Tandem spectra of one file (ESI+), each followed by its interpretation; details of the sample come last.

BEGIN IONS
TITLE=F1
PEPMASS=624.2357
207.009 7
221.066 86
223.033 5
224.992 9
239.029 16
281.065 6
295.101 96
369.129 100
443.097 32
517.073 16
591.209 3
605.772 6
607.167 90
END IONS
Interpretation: Reads as siloxane background ion. A better scan would help confirm this. (p = 0.93). Retention time: 3692 s.

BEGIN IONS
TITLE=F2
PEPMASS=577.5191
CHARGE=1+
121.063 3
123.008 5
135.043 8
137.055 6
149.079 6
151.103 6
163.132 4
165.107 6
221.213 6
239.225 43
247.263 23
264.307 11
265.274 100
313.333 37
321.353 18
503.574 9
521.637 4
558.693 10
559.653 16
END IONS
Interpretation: Composition C37H69O4+; not identified further. A better scan would help confirm this. Some main peaks are unassigned, so the spectrum may be mixed. Retention time: 3670 s.

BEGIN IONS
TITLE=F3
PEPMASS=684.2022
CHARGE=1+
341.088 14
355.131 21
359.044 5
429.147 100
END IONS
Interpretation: Reads as siloxane background ion. A better scan would help confirm this. (p = 0.93). Retention time: 3663 s.

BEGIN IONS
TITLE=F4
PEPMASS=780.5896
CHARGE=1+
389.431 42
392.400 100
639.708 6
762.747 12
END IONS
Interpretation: Ion formula probably C45H83NO7P+. (p = 0.73). Retention time: 3656 s.

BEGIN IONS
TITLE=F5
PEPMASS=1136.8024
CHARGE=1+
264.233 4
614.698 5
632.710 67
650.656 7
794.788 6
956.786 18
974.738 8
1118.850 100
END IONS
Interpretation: Ion formula probably C60H114NO18+. This ion alone may not settle the call. Some main peaks are unassigned, so the spectrum may be mixed. Retention time: 3687 s.

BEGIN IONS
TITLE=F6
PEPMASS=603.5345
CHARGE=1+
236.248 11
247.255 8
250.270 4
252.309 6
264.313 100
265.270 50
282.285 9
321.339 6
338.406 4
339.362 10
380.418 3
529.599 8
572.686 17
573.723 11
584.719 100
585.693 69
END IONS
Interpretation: Ion formula probably C39H71O4+. Some main peaks are unassigned, so the spectrum may be mixed. Retention time: 3695 s.

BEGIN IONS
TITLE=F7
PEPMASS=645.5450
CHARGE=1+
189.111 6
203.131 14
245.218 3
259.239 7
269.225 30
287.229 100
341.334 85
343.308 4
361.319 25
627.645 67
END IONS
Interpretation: Ion formula probably C41H73O5+. A better scan would help confirm this. Some main peaks are unassigned, so the spectrum may be mixed. Retention time: 3698 s.

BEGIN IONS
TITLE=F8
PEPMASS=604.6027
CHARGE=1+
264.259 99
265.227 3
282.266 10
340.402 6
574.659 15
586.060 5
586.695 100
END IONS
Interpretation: Composition C40H78NO2+; not identified further. A better scan would help confirm this. Some main peaks are unassigned, so the spectrum may be mixed. Retention time: 3677 s.

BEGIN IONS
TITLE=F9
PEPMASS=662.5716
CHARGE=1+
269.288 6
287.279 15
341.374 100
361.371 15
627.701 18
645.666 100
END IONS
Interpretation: Composition C41H76NO5+; not identified further. A better scan would help confirm this. Some main peaks are unassigned, so the spectrum may be mixed. Retention time: 3692 s.

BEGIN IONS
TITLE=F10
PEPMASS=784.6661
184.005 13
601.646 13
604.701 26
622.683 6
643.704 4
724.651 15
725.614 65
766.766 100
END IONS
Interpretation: Ion formula probably C46H90NO8+. Some main peaks are unassigned, so the spectrum may be mixed. Retention time: 3670 s.

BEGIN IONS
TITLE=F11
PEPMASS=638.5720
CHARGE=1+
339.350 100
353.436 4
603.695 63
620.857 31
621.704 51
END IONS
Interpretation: Ion formula probably C39H76NO5+. Some main peaks are unassigned, so the spectrum may be mixed. Retention time: 3689 s.

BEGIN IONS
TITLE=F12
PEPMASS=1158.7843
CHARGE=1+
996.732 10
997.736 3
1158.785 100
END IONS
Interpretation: [M+Na]+ of C60H113NO18; a weak lead is CCCCCCCCCCCCCC=CC(O)C(COC1OC(CO)C(O)C(OC2OC(CO)C(O)C(O)C2O)C1OC1OC(CO)C(O)C(O)C1O)NC(=O)CCCCCCCCCCCCCCCCCCCCCCC or something close to it. (p = 0.52). Retention time: 3690 s.
Possible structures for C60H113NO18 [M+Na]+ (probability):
- CCCCCCCCCCCCCC=CC(O)C(COC1OC(CO)C(O)C(OC2OC(CO)C(O)C(O)C2O)C1OC1OC(CO)C(O)C(O)C1O)NC(=O)CCCCCCCCCCCCCCCCCCCCCCC (0.33)
- CCCCCCCCCCCCCC=CC(O)C(COC1OC(COC2OC(CO)C(OC3OC(CO)C(O)C(O)C3O)C(O)C2O)C(O)C(O)C1O)NC(=O)CCCCCCCCCCCCCCCCCCCCCCC (0.09)
- CCCCCCCCCCCCCC=CC(O)C(COC1OC(CO)C(OC2OC(CO)C(OC3OC(CO)C(O)C(O)C3O)C(O)C2O)C(O)C1O)NC(=O)CCCCCCCCCCCCCCCCCCCCCCC (0.07)
- iGb3Cer d18:1/24:0, CCCCCCCCCCCCCC=CC(O)C(COC1OC(CO)C(OC2OC(CO)C(O)C(OC3OC(CO)C(O)C(O)C3O)C2O)C(O)C1O)NC(=O)CCCCCCCCCCCCCCCCCCCCCCC (0.05)
- something else (0.46)
Assigned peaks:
- 996.732 = C54H103NNaO13+ loss of C6H10O5
- 1158.785 = precursor

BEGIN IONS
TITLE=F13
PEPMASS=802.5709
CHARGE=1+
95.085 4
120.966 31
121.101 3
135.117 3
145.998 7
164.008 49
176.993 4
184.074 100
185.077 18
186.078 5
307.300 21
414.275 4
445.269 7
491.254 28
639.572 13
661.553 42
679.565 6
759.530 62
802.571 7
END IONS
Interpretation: Ion formula probably C45H82NNaO7P+. Class: Glycerophospholipids. (p = 0.88). Retention time: 3661 s.
Assigned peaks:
- 145.998 = C2H6NNaO3P+
- 164.008 = C2H8NNaO4P+
- 307.300 = C21H39O+
- 414.275 = C20H42NNaO4P+
- 491.254 = C25H41NaO6P+
- 661.553 = C43H74NaO3+ loss of C2H8NO4P
- 759.530 = C43H77NaO7P+ loss of C2H5N
- 802.571 = precursor

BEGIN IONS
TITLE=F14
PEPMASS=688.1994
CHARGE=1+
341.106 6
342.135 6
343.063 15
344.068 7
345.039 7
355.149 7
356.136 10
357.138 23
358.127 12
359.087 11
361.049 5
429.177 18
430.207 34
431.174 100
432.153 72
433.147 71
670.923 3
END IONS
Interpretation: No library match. Formula candidates: C29H39NO16P+ (98% of fragment height). Retention time: 3667 s.

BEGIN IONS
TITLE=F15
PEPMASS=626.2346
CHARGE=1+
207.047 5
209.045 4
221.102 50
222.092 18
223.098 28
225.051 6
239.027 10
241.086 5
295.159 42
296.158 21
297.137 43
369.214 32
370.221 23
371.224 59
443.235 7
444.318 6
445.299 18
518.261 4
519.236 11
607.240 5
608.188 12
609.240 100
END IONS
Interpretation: Reads as siloxane background ion. A better scan would help confirm this. (p = 0.93). Retention time: 3698 s.

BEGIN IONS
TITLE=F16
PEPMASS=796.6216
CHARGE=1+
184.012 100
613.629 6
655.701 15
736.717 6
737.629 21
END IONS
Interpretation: Ion formula probably C46H87NO7P+. (p = 0.63). Retention time: 3657 s.
Assigned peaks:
- 613.629 = C43H81O+ loss of C3H6NO6P

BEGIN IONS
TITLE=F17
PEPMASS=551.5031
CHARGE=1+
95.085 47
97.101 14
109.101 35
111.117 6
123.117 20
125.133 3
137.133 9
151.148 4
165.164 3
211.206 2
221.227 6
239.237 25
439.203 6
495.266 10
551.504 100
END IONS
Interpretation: Composition C35H67O4+; not identified further. (p = 1.00). Retention time: 3657 s.
Assigned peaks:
- 95.085 = C7H11+
- 97.101 = C7H13+
- 109.101 = C8H13+
- 111.117 = C8H15+
- 123.117 = C9H15+
- 125.133 = C9H17+
- 137.133 = C10H17+
- 151.148 = C11H19+
- 165.164 = C12H21+
- 211.206 = C14H27O+
- 221.227 = C16H29+
- 239.237 = C16H31O+
- 551.504 = precursor

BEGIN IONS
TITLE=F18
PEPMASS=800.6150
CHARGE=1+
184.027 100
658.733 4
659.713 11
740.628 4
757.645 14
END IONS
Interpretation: Ion formula probably C45H87NO8P+. A better scan would help confirm this. Retention time: 3636 s.

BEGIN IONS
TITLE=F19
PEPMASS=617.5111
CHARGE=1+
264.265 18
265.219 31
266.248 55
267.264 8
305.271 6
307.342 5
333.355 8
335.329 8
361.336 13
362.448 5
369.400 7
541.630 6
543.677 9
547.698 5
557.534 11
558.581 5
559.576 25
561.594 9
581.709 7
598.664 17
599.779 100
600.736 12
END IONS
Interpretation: Composition C37H70NaO5+; not identified further. A better scan would help confirm this. Retention time: 3686 s.

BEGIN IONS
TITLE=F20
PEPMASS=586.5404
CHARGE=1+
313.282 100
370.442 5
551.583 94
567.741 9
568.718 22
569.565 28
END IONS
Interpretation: Ion formula probably C35H72NO5+. A better scan would help confirm this. Some main peaks are unassigned, so the spectrum may be mixed. Retention time: 3655 s.

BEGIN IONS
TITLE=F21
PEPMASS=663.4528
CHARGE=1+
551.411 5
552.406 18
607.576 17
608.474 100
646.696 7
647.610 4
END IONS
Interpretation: Composition C42H64O4P+; not identified further. A better scan would help confirm this. Retention time: 3643 s.

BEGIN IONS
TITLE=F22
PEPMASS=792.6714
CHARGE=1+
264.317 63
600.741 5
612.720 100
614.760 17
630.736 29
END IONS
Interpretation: Composition C48H90NO7+; not identified further. A better scan would help confirm this. Some main peaks are unassigned, so the spectrum may be mixed. Retention time: 3671 s.

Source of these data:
Organism: Homo sapiens
Acquired on: LTQ Orbitrap Velos
This injection: method: lipidomics LC-MS/MS, positive mode, HSS T3, LTQ Orbitrap Velos; treatment: icMERS-CoV infection; time: 0 h; material: primary lung fibroblasts
Project: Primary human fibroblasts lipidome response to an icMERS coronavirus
